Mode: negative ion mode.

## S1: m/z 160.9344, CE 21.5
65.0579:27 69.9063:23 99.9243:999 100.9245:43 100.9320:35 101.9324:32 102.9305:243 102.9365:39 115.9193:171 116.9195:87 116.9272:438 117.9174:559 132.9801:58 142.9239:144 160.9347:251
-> Likely inorganic or metal-containing ion. The spectrum may be mixed. Eluted at 4.2 min.

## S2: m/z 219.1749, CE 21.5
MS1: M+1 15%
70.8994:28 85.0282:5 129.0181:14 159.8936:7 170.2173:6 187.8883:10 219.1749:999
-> Best ion formula, uncertain: C15H23O-. A better scan would help confirm this. Eluted at 4.2 min.

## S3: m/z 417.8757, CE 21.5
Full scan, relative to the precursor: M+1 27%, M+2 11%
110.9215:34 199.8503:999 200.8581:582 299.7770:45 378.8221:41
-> Likely inorganic or metal-containing ion. Eluted at 4.2 min.

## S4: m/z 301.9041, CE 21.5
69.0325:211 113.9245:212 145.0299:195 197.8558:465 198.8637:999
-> Likely inorganic or metal-containing ion. Eluted at 4.2 min.

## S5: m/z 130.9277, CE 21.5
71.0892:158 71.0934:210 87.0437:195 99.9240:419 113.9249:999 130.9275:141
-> Likely inorganic or metal-containing ion. Eluted at 4.2 min.

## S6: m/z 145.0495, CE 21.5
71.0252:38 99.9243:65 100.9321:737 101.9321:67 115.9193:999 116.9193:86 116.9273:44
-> Likely inorganic or metal-containing ion. The spectrum may be mixed. Eluted at 4.2 min.

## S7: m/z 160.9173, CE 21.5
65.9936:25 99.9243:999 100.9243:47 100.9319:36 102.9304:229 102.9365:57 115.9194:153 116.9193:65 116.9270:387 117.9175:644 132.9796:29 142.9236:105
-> Likely inorganic or metal-containing ion. The spectrum may be mixed. Eluted at 4.2 min.

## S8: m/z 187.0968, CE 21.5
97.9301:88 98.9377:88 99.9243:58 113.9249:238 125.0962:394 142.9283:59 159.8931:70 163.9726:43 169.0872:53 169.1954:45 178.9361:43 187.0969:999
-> Mass differences fit H2O to 169.0872. No formula scored well. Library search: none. Eluted at 4.2 min.

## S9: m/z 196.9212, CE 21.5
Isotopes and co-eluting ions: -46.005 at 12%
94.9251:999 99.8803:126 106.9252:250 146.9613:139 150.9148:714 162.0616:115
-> Likely inorganic or metal-containing ion. A better scan would help confirm this. Eluted at 4.2 min.

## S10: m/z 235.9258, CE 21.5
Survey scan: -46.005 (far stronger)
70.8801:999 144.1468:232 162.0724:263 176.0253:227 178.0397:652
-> Likely inorganic or metal-containing ion. A better scan would help confirm this. Eluted at 4.2 min.

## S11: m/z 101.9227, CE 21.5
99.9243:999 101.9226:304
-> Likely inorganic or metal-containing ion. A better scan would help confirm this. The spectrum may be mixed. Eluted at 4.2 min.

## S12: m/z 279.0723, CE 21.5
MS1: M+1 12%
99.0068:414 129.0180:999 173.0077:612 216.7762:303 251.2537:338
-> The ion is C10H15O9-. A better scan would help confirm this. Eluted at 4.3 min.

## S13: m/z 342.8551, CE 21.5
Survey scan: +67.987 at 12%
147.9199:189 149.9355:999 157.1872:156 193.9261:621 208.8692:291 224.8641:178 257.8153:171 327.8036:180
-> Likely inorganic or metal-containing ion. Eluted at 4.3 min.

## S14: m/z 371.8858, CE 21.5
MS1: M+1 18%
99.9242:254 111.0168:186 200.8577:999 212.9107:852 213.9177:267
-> Likely inorganic or metal-containing ion. A better scan would help confirm this. Eluted at 4.3 min.

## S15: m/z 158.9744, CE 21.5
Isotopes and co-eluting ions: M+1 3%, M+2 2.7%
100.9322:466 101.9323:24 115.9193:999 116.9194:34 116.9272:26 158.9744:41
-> Likely inorganic or metal-containing ion. Eluted at 4.3 min.

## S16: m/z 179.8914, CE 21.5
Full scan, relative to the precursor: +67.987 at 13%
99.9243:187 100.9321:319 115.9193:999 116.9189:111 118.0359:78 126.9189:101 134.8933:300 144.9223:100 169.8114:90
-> Likely inorganic or metal-containing ion. Eluted at 4.3 min.

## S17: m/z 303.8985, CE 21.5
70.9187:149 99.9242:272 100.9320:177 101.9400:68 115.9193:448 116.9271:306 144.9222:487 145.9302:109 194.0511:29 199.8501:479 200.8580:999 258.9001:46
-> Likely inorganic or metal-containing ion. Eluted at 4.3 min.

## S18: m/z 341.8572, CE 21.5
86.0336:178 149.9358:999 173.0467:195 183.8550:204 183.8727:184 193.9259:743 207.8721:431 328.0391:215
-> Likely inorganic or metal-containing ion. Eluted at 4.3 min.

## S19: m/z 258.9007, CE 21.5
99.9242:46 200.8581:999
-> Likely inorganic or metal-containing ion. A better scan would help confirm this. Eluted at 4.3 min.

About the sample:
Sample origin: Solanum lycopersicum
MS platform: Thermo Q Exactive Plus Orbitrap
Extract: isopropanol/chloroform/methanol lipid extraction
Treatment: hypoxia (48 h waterlogging)
Material: roots
Strain: Moneymaker
Method: C30 reversed phase, negative mode
Project: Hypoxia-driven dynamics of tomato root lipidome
